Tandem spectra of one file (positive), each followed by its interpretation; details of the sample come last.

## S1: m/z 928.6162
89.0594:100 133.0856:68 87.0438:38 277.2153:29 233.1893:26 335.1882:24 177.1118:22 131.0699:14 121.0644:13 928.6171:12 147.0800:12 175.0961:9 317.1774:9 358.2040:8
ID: Tentative composition C46H90NO17+. Estimated probability 0.78. Eluted at 397 s.
Peaks:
  87.0438 C4H7O2+
  89.0594 C4H9O2+
  121.0644 C8H9O+
  131.0699 C6H11O3+
  133.0856 C6H13O3+
  147.0800 C10H11O+
  175.0961 C8H15O4+
  177.1118 C8H17O4+
  233.1893 C16H25O+
  277.2153 C18H29O2+
  335.1882 C22H25NO2+•
  928.6171 C46H90NO17+ (precursor)

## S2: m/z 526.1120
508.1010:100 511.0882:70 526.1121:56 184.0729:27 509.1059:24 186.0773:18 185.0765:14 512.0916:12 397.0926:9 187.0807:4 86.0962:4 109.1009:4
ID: C29H20NO9+; most likely C29H19NO9 as [M+H]+. No structure assigned. Estimated probability 0.83. Eluted at 394 s.
Peaks:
  508.1010 C29H18NO8+
  511.0882 C28H17NO9+•
  526.1121 C29H20NO9+ (precursor)

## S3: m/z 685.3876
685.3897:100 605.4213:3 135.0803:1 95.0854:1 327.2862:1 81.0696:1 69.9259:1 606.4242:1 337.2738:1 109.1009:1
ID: Tentative composition C34H62KO11+. Another ion of the same compound would help confirm this. Eluted at 399 s.

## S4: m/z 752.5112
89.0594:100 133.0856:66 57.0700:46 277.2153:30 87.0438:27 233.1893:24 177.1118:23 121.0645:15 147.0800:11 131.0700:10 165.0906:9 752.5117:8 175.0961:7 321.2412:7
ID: Likely CC(C)(C)CC(C)(C)c1ccc(OCCOCCOCCOCCOCCOCCOCCOCCOCCOCCOCCOCCO)cc1 (C38H70O13, [M+NH4]+). Estimated probability 0.74. Eluted at 397 s.
Structure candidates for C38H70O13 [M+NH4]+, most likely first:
  CC(C)(C)CC(C)(C)c1ccc(OCCOCCOCCOCCOCCOCCOCCOCCOCCOCCOCCOCCO)cc1 (0.74)
  CCCCCCCCc1ccc(OCCOCCOCCOCCOCCOCCOCCOCCOCCOCCOCCOCCO)cc1 (0.04)
  not listed (0.22)
Peaks:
  57.0700 C4H9+ (piece *C(C)(C)C)
  87.0438 C4H7O2+
  89.0594 C4H9O2+ (piece *CCOCCO)
  121.0645 C8H9O+
  131.0700 C6H11O3+
  133.0856 C6H13O3+ (piece *CCOCCOCCO)
  147.0800 C10H11O+
  165.0906 C10H13O2+
  175.0961 C8H15O4+
  177.1118 C8H17O4+ (piece *CCOCCOCCOCCO)
  233.1893 C16H25O+ (piece *CCOc1ccc(C(C)(C)CC(C)(C)C)cc1)
  277.2153 C18H29O2+ (piece *CCOCCOc1ccc(C(C)(C)CC(C)(C)C)cc1)
  321.2412 C20H33O3+ (piece *CCOCCOCCOc1ccc(C(C)(C)CC(C)(C)C)cc1)
  752.5117 C38H74NO13+ (precursor)

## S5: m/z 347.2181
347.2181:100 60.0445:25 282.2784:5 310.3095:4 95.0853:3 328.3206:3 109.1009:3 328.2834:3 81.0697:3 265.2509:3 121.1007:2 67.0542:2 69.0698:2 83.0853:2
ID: Composition C19H32NaO4+; not identified further. Another ion of the same compound would help confirm this. Eluted at 396 s.

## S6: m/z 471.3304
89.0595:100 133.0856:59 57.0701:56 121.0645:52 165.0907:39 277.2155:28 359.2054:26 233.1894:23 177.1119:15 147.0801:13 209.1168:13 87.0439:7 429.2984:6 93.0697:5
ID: Likely CC(C)(C)CC(C)(C)c1ccc(OCCOCCOCCOCCOCCOCCO)cc1 (C26H46O7, [M+H]+). Estimated probability 0.76. Eluted at 402 s.
Structure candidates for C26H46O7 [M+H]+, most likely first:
  CC(C)(C)CC(C)(C)c1ccc(OCCOCCOCCOCCOCCOCCO)cc1 (0.76)
  not listed (0.24)
Peaks:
  57.0701 C4H9+ (piece *C(C)(C)C)
  87.0439 C4H7O2+
  93.0697 C7H9+
  121.0645 C8H9O+
  147.0801 C10H11O+
  165.0907 C10H13O2+
  209.1168 C12H17O3+
  233.1894 C16H25O+ (piece *CCOc1ccc(C(C)(C)CC(C)(C)C)cc1)
  277.2155 C18H29O2+ (piece *CCOCCOc1ccc(C(C)(C)CC(C)(C)C)cc1)
  359.2054 C18H31O7+ (piece *c1ccc(OCCOCCOCCOCCOCCOCCO)cc1)

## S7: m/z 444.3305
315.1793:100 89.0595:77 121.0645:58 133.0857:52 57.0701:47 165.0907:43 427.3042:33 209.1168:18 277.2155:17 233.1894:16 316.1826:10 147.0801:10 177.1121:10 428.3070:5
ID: Likely CC(C)(C)CC(C)(C)c1ccc(OCCOCCOCCOCCOCCO)cc1 (C24H42O6, [M+NH4]+). Estimated probability 0.77. Eluted at 401 s.
Structure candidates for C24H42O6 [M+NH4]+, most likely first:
  CC(C)(C)CC(C)(C)c1ccc(OCCOCCOCCOCCOCCO)cc1 (0.77)
  not listed (0.23)
Peaks:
  57.0701 C4H9+ (piece *C(C)(C)C)
  121.0645 C8H9O+
  147.0801 C10H11O+
  165.0907 C10H13O2+
  209.1168 C12H17O3+
  233.1894 C16H25O+ (piece *CCOc1ccc(C(C)(C)CC(C)(C)C)cc1)
  315.1793 C16H27O6+ (piece *c1ccc(OCCOCCOCCOCCOCCO)cc1)
  427.3042 C24H43O6+

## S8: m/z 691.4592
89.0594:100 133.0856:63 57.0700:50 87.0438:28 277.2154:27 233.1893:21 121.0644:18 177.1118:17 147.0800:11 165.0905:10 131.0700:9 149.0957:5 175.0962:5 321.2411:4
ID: [M+H]+ of C36H66O12; best candidate, uncertain: Octoxynol-11, CC(C)(C)CC(C)(C)c1ccc(OCCOCCOCCOCCOCCOCCOCCOCCOCCOCCOCCO)cc1. Class: Benzene and substituted derivatives. Estimated probability 0.53. Eluted at 399 s.
Structure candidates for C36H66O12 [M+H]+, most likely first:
  Octoxynol-11, CC(C)(C)CC(C)(C)c1ccc(OCCOCCOCCOCCOCCOCCOCCOCCOCCOCCOCCO)cc1 (0.53)
  CCCCCCCCc1ccc(OCCOCCOCCOCCOCCOCCOCCOCCOCCOCCOCCO)cc1 (0.05)
  not listed (0.42)
Peaks:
  57.0700 C4H9+
  87.0438 C4H7O2+
  89.0594 C4H9O2+
  121.0644 C8H9O+
  131.0700 C6H11O3+
  133.0856 C6H13O3+
  147.0800 C10H11O+
  149.0957 C10H13O+
  165.0905 C10H13O2+
  175.0962 C8H15O4+
  177.1118 C8H17O4+
  233.1893 C16H25O+
  277.2154 C18H29O2+

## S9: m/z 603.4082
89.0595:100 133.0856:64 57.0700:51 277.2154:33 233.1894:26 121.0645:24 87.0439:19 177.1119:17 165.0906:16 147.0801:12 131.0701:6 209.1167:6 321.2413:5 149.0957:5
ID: [M+H]+ of C32H58O10; best candidate, uncertain: Igepal CA, CC(C)(C)CC(C)(C)c1ccc(OCCOCCOCCOCCOCCOCCOCCOCCOCCO)cc1. Class: Benzene and substituted derivatives. Estimated probability 0.58. Eluted at 400 s.
Structure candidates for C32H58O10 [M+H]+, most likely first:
  Igepal CA, CC(C)(C)CC(C)(C)c1ccc(OCCOCCOCCOCCOCCOCCOCCOCCOCCO)cc1 (0.58)
  not listed (0.42)
Peaks:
  57.0700 C4H9+
  87.0439 C4H7O2+
  89.0595 C4H9O2+
  121.0645 C8H9O+
  131.0701 C6H11O3+
  133.0856 C6H13O3+
  147.0801 C10H11O+
  149.0957 C10H13O+
  165.0906 C10H13O2+
  177.1119 C8H17O4+
  209.1167 C12H17O3+
  233.1894 C16H25O+
  277.2154 C18H29O2+
  321.2413 C20H33O3+

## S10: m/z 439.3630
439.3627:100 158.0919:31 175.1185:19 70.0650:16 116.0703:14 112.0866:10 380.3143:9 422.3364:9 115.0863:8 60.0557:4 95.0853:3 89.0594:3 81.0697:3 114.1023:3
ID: Tentatively the lipid FA 18:1 amide of arginine (C24H46N4O3, [M+H]+). Estimated probability 0.53. Eluted at 393 s.
Peaks:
  70.0650 C4H8N+
  81.0697 C6H9+
  95.0853 C7H11+
  112.0866 C5H10N3+
  114.1023 C5H12N3+
  115.0863 C5H11N2O+
  116.0703 C5H10NO2+
  158.0919 C6H12N3O2+
  175.1185 C6H15N4O2+
  380.3143 C23H42NO3+
  422.3364 C24H44N3O3+
  439.3627 C24H47N4O3+ (precursor)

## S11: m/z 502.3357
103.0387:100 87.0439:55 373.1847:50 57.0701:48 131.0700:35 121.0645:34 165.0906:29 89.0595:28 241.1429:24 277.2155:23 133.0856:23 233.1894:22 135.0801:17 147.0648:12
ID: [M+NH4]+ of C26H44O8; best candidate, uncertain: CC(C)(C)CC(C)(C)c1ccc(OCCOCCOCCOCCOCCOCC(=O)O)cc1. Estimated probability 0.58. Eluted at 402 s.
Structure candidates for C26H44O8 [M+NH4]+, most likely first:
  CC(C)(C)CC(C)(C)c1ccc(OCCOCCOCCOCCOCCOCC(=O)O)cc1 (0.58)
  CCCCCCCCc1ccc(OCCOCCOCCOCCOCCOCC(=O)O)cc1 (0.12)
  CCCCCC(C)(C)c1ccc(OCCOCCOCCOCCOCCOCC(=O)O)cc1 (0.03)
  not listed (0.27)
Peaks:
  57.0701 C4H9+
  87.0439 C4H7O2+
  89.0595 C4H9O2+
  103.0387 C4H7O3+
  121.0645 C8H9O+
  131.0700 C6H11O3+
  133.0856 C6H13O3+
  135.0801 C9H11O+
  147.0648 C6H11O4+
  165.0906 C10H13O2+
  233.1894 C16H25O+
  241.1429 C13H21O4+
  277.2155 C18H29O2+
  373.1847 C18H29O8+

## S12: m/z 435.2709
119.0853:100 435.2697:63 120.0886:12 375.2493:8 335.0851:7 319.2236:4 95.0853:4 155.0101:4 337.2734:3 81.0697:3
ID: Tentative composition C23H40NaO6+. Eluted at 406 s.
Peaks:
  119.0853 C9H11+
  319.2236 C18H32NaO3+
  375.2493 C21H36NaO4+
  435.2697 C23H40NaO6+ (precursor)

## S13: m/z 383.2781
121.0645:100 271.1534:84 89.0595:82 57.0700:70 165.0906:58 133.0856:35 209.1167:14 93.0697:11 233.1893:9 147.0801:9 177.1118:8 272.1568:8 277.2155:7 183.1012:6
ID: [M+H]+ of C22H38O5; best candidate, uncertain: Triton X-45(n=4), CC(C)(C)CC(C)(C)c1ccc(OCCOCCOCCOCCO)cc1. Estimated probability 0.61. Eluted at 402 s.
Structure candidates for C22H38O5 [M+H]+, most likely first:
  Triton X-45(n=4), CC(C)(C)CC(C)(C)c1ccc(OCCOCCOCCOCCO)cc1 (0.61)
  not listed (0.39)
Peaks:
  57.0700 C4H9+
  93.0697 C7H9+
  121.0645 C8H9O+
  147.0801 C10H11O+
  165.0906 C10H13O2+
  183.1012 C10H15O3+
  209.1167 C12H17O3+
  233.1893 C16H25O+
  271.1534 C14H23O5+
  277.2155 C18H29O2+

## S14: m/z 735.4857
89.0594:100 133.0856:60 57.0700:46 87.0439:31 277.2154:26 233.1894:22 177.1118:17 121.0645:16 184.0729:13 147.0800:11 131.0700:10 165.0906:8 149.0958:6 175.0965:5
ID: [M+H]+ of C38H70O13; best candidate, uncertain: CC(C)(C)CC(C)(C)c1ccc(OCCOCCOCCOCCOCCOCCOCCOCCOCCOCCOCCOCCO)cc1. Estimated probability 0.52. Eluted at 398 s.
Structure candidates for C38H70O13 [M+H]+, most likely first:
  CC(C)(C)CC(C)(C)c1ccc(OCCOCCOCCOCCOCCOCCOCCOCCOCCOCCOCCOCCO)cc1 (0.52)
  CCCCCCCCc1ccc(OCCOCCOCCOCCOCCOCCOCCOCCOCCOCCOCCOCCO)cc1 (0.06)
  not listed (0.42)
Peaks:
  57.0700 C4H9+
  87.0439 C4H7O2+
  89.0594 C4H9O2+
  121.0645 C8H9O+
  131.0700 C6H11O3+
  133.0856 C6H13O3+
  147.0800 C10H11O+
  149.0958 C10H13O+
  165.0906 C10H13O2+
  175.0965 C8H15O4+
  177.1118 C8H17O4+
  184.0729 C9H12O4+•
  233.1894 C16H25O+
  277.2154 C18H29O2+

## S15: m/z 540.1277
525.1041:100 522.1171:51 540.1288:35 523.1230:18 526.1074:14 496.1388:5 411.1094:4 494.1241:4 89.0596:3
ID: Tentatively Fredericamycin A, CC=CC=Cc1cc2cc3c(c(O)c2c(=O)[nH]1)C1(CC3)C(O)=c2c(=O)c3c(=O)cc(OC)c(=O)c=3c(=O)c2=C1O or a related isomer (C30H21NO9, [M+H]+). Estimated probability 0.52. Eluted at 401 s.
Structure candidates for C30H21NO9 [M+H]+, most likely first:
  Fredericamycin A, CC=CC=Cc1cc2cc3c(c(O)c2c(=O)[nH]1)C1(CC3)C(O)=c2c(=O)c3c(=O)cc(OC)c(=O)c=3c(=O)c2=C1O (0.30)
  CC=CC=Cc1cc2cc3c(c(O)c2c(=O)[nH]1)CC1(C3)C(O)=c2c(=O)c3c(=O)cc(OC)c(=O)c=3c(=O)c2=C1O (0.06)
  not listed (0.64)
Peaks:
  496.1388 C29H22NO7+
  522.1171 C30H20NO8+
  525.1041 C29H19NO9+•
  540.1288 C30H22NO9+ (precursor)

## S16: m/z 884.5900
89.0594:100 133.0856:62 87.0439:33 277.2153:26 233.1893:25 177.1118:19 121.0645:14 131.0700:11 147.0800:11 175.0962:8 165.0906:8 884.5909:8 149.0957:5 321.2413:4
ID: [M+NH4]+ of C44H82O16; best candidate, uncertain: CC(C)(C)CC(C)(C)c1ccc(OCCOCCOCCOCCOCCOCCOCCOCCOCCOCCOCCOCCOCCOCCOCCO)cc1. Estimated probability 0.57. Eluted at 396 s.
Structure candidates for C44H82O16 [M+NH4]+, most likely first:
  CC(C)(C)CC(C)(C)c1ccc(OCCOCCOCCOCCOCCOCCOCCOCCOCCOCCOCCOCCOCCOCCOCCO)cc1 (0.57)
  not listed (0.43)
Peaks:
  87.0439 C4H7O2+
  89.0594 C4H9O2+
  121.0645 C8H9O+
  131.0700 C6H11O3+
  133.0856 C6H13O3+
  147.0800 C10H11O+
  149.0957 C10H13O+
  165.0906 C10H13O2+
  175.0962 C8H15O4+
  177.1118 C8H17O4+
  233.1893 C16H25O+
  277.2153 C18H29O2+
  321.2413 C20H33O3+
  884.5909 C44H86NO16+ (precursor)

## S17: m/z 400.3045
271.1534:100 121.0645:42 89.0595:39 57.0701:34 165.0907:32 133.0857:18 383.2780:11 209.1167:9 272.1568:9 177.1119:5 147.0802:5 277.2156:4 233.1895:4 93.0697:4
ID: Likely Triton X-45(n=4), CC(C)(C)CC(C)(C)c1ccc(OCCOCCOCCOCCO)cc1 (C22H38O5, [M+NH4]+). Estimated probability 0.80. Eluted at 401 s.
Structure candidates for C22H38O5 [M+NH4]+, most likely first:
  Triton X-45(n=4), CC(C)(C)CC(C)(C)c1ccc(OCCOCCOCCOCCO)cc1 (0.80)
  not listed (0.20)
Peaks:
  57.0701 C4H9+ (piece *C(C)(C)C)
  121.0645 C8H9O+
  147.0802 C10H11O+
  165.0907 C10H13O2+
  209.1167 C12H17O3+
  271.1534 C14H23O5+ (piece *c1ccc(OCCOCCOCCOCCO)cc1)
  383.2780 C22H39O5+

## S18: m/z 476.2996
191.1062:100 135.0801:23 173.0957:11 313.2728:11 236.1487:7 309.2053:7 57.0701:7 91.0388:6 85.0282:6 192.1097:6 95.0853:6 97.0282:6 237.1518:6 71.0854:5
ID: Likely CCCCOCCOCC(O)COc1ccc(C(C)(C)c2ccc(OCC3CO3)cc2)cc1 (C27H38O6, [M+NH4]+). Estimated probability 0.74. Eluted at 406 s.
Structure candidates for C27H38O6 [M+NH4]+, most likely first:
  CCCCOCCOCC(O)COc1ccc(C(C)(C)c2ccc(OCC3CO3)cc2)cc1 (0.74)
  not listed (0.26)
Peaks:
  57.0701 C4H9+ (piece *CCCC)
  71.0854 C5H11+
  85.0282 C4H5O2+
  91.0388 C3H7O3+
  95.0853 C7H11+
  97.0282 C5H5O2+
  135.0801 C9H11O+
  173.0957 C12H13O+
  191.1062 C12H15O2+ (piece *C(C)(C)c1ccc(OCC2CO2)cc1)
  236.1487 C10H22NO5+
  309.2053 C18H29O4+ (piece *C(C)(C)c1ccc(OCC(O)COCCOCCCC)cc1)
  313.2728 C19H37O3+

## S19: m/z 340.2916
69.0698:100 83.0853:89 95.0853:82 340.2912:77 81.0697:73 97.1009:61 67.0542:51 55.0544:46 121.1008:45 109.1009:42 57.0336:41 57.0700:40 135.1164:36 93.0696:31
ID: Low-mass fragments fit 135.1164 C10H15+, 109.1009 C8H13+, 97.1009 C7H13+, 95.0853 C7H11+, 93.0696 C7H9+, 83.0853 C6H11+, 81.0697 C6H9+, 69.0698 C5H9+, 67.0542 C5H7+, 57.0700 C4H9+, 57.0336 C3H5O+, 55.0544 C4H7+. Eluted at 393 s.

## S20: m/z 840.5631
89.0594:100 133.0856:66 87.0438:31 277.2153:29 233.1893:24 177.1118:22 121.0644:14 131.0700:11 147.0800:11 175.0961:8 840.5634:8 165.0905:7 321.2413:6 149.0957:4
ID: C42H82NO15+; most likely C42H78O15 as [M+NH4]+. No structure assigned. Estimated probability 0.74. Eluted at 397 s.
Structure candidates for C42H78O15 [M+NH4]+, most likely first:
  Triton X-100.14, CC(C)(C)CC(C)(C)c1ccc(OCCOCCOCCOCCOCCOCCOCCOCCOCCOCCOCCOCCOCCOCCO)cc1 (0.30)
  CCCCCCCCc1ccc(OCCOCCOCCOCCOCCOCCOCCOCCOCCOCCOCCOCCOCCOCCO)cc1 (0.15)
  not listed (0.55)
Peaks:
  87.0438 C4H7O2+
  89.0594 C4H9O2+
  121.0644 C8H9O+
  131.0700 C6H11O3+
  133.0856 C6H13O3+
  147.0800 C10H11O+
  149.0957 C10H13O+
  165.0905 C10H13O2+
  175.0961 C8H15O4+
  177.1118 C8H17O4+
  233.1893 C16H25O+
  277.2153 C18H29O2+
  321.2413 C20H33O3+
  840.5634 C42H82NO15+ (precursor)

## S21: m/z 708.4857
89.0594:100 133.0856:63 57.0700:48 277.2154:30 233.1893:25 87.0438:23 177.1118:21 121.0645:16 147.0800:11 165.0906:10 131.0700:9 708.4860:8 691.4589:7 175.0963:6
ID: Likely Octoxynol-11, CC(C)(C)CC(C)(C)c1ccc(OCCOCCOCCOCCOCCOCCOCCOCCOCCOCCOCCO)cc1 (C36H66O12, [M+NH4]+). Class: Benzene and substituted derivatives. Estimated probability 0.75. Eluted at 398 s.
Structure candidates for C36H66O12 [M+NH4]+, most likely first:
  Octoxynol-11, CC(C)(C)CC(C)(C)c1ccc(OCCOCCOCCOCCOCCOCCOCCOCCOCCOCCOCCO)cc1 (0.75)
  CCCCCCCCc1ccc(OCCOCCOCCOCCOCCOCCOCCOCCOCCOCCOCCO)cc1 (0.03)
  not listed (0.22)
Peaks:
  57.0700 C4H9+ (piece *C(C)(C)C)
  87.0438 C4H7O2+
  89.0594 C4H9O2+ (piece *CCOCCO)
  121.0645 C8H9O+
  131.0700 C6H11O3+
  133.0856 C6H13O3+ (piece *CCOCCOCCO)
  147.0800 C10H11O+
  165.0906 C10H13O2+
  175.0963 C8H15O4+
  177.1118 C8H17O4+ (piece *CCOCCOCCOCCO)
  233.1893 C16H25O+ (piece *CCOc1ccc(C(C)(C)CC(C)(C)C)cc1)
  277.2154 C18H29O2+ (piece *CCOCCOc1ccc(C(C)(C)CC(C)(C)C)cc1)
  691.4589 C36H67O12+
  708.4860 C36H70NO12+ (precursor)

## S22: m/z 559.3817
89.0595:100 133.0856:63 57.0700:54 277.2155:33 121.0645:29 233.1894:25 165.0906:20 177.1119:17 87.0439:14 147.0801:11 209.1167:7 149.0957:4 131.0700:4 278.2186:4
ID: Likely Anapoe-X-114, CC(C)(C)CC(C)(C)c1ccc(OCCOCCOCCOCCOCCOCCOCCOCCO)cc1 (C30H54O9, [M+H]+). Class: Benzene and substituted derivatives. Estimated probability 0.70. Eluted at 400 s.
Structure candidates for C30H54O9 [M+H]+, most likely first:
  Anapoe-X-114, CC(C)(C)CC(C)(C)c1ccc(OCCOCCOCCOCCOCCOCCOCCOCCO)cc1 (0.70)
  not listed (0.30)
Peaks:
  57.0700 C4H9+ (piece *C(C)(C)C)
  87.0439 C4H7O2+
  89.0595 C4H9O2+ (piece *CCOCCO)
  121.0645 C8H9O+
  133.0856 C6H13O3+ (piece *CCOCCOCCO)
  147.0801 C10H11O+
  149.0957 C10H13O+
  165.0906 C10H13O2+
  177.1119 C8H17O4+ (piece *CCOCCOCCOCCO)
  209.1167 C12H17O3+
  233.1894 C16H25O+ (piece *CCOc1ccc(C(C)(C)CC(C)(C)C)cc1)
  277.2155 C18H29O2+ (piece *CCOCCOc1ccc(C(C)(C)CC(C)(C)C)cc1)

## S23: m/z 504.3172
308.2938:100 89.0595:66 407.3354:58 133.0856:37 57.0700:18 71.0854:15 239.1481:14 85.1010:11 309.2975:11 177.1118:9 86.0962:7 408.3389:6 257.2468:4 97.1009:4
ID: Tentative composition C22H50NO9S+. Estimated probability 0.54. Eluted at 395 s.
Peaks:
  57.0700 C4H9+
  71.0854 C5H11+
  85.1010 C6H13+
  89.0595 C4H9O2+
  133.0856 C6H13O3+
  177.1118 C8H17O4+
  239.1481 C10H23O6+
  257.2468 C16H33O2+
  308.2938 C20H38NO+
  407.3354 C22H47O6+

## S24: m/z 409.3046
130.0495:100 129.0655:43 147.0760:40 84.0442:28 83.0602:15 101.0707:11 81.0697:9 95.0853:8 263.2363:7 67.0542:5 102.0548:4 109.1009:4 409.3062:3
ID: Tentatively the lipid FA 18:2 amide of glutamine (C23H40N2O4, [M+H]+). Estimated probability 0.54. Eluted at 399 s.
Peaks:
  67.0542 C5H7+
  81.0697 C6H9+
  83.0602 C4H7N2+
  84.0442 C4H6NO+
  95.0853 C7H11+
  101.0707 C4H9N2O+
  102.0548 C4H8NO2+
  109.1009 C8H13+
  129.0655 C5H9N2O2+
  130.0495 C5H8NO3+
  147.0760 C5H11N2O3+
  263.2363 C18H31O+
  409.3062 C23H41N2O4+ (precursor)

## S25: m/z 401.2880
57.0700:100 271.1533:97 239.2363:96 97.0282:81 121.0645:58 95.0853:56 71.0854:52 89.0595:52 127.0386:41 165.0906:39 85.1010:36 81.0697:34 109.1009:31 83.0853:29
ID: Tentative composition C22H41O6+. A better scan would help confirm this. Estimated probability 0.84. Eluted at 399 s.
Peaks:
  57.0700 C4H9+
  71.0854 C5H11+
  81.0697 C6H9+
  83.0853 C6H11+
  85.1010 C6H13+
  95.0853 C7H11+
  97.0282 C5H5O2+
  109.1009 C8H13+
  121.0645 C8H9O+
  127.0386 C6H7O3+
  165.0906 C10H13O2+
  239.2363 C16H31O+
  271.1533 C14H23O5+

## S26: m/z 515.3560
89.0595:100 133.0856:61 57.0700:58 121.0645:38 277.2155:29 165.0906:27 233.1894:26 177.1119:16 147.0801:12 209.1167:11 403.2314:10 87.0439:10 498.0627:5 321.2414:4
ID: Likely CC(C)(C)CC(C)(C)c1ccc(OCCOCCOCCOCCOCCOCCOCCO)cc1 (C28H50O8, [M+H]+). Estimated probability 0.72. Eluted at 401 s.
Structure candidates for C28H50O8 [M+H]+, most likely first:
  CC(C)(C)CC(C)(C)c1ccc(OCCOCCOCCOCCOCCOCCOCCO)cc1 (0.72)
  not listed (0.28)
Peaks:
  57.0700 C4H9+ (piece *C(C)(C)C)
  87.0439 C4H7O2+
  121.0645 C8H9O+
  147.0801 C10H11O+
  165.0906 C10H13O2+
  209.1167 C12H17O3+
  233.1894 C16H25O+ (piece *CCOc1ccc(C(C)(C)CC(C)(C)C)cc1)
  277.2155 C18H29O2+ (piece *CCOCCOc1ccc(C(C)(C)CC(C)(C)C)cc1)
  321.2414 C20H33O3+ (piece *CCOCCOCCOc1ccc(C(C)(C)CC(C)(C)C)cc1)
  403.2314 C20H35O8+ (piece *c1ccc(OCCOCCOCCOCCOCCOCCOCCO)cc1)

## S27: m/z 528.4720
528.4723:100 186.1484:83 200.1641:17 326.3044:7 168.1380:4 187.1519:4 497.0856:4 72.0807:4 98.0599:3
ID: Tentative composition C30H62N3O4+. Estimated probability 0.56. Eluted at 408 s.
Peaks:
  72.0807 C4H10N+
  168.1380 C10H18NO+
  186.1484 C10H20NO2+
  200.1641 C11H22NO2+
  326.3044 C20H40NO2+
  528.4723 C30H62N3O4+ (precursor)

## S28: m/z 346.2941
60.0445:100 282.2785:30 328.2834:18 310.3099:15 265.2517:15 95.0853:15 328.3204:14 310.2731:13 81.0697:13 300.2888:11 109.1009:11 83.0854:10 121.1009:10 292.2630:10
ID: Tentatively N-[(2S,3S,4R)-1,3,4-trihydroxyoctadecan-2-yl]formamide, CCCCCCCCCCCCCCC(O)C(O)C(CO)NC=O or a related isomer (C19H39NO4, [M+H]+). Estimated probability 0.51. Eluted at 395 s.
Structure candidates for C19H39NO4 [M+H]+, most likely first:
  N-[(2S,3S,4R)-1,3,4-trihydroxyoctadecan-2-yl]formamide, CCCCCCCCCCCCCCC(O)C(O)C(CO)NC=O (0.11)
  not listed (0.89)
Peaks:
  60.0445 C2H6NO+
  81.0697 C6H9+
  83.0854 C6H11+
  95.0853 C7H11+
  109.1009 C8H13+
  265.2517 C18H33O+
  282.2785 C18H36NO+
  292.2630 C19H34NO+
  300.2888 C18H38NO2+
  310.2731 C19H36NO2+
  328.2834 C19H38NO3+

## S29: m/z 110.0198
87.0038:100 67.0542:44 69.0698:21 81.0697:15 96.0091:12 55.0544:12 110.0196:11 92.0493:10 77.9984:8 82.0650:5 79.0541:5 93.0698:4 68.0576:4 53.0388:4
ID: No annotation. Eluted at 405 s.

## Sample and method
Sample origin: Alternaria
Instrument: Q Exactive
Preparation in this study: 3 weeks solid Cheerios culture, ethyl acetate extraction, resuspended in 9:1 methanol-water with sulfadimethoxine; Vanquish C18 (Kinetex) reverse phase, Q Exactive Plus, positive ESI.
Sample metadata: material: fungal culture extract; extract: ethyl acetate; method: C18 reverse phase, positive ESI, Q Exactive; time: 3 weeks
Study: Chemical and Genetic Fungal Diversity
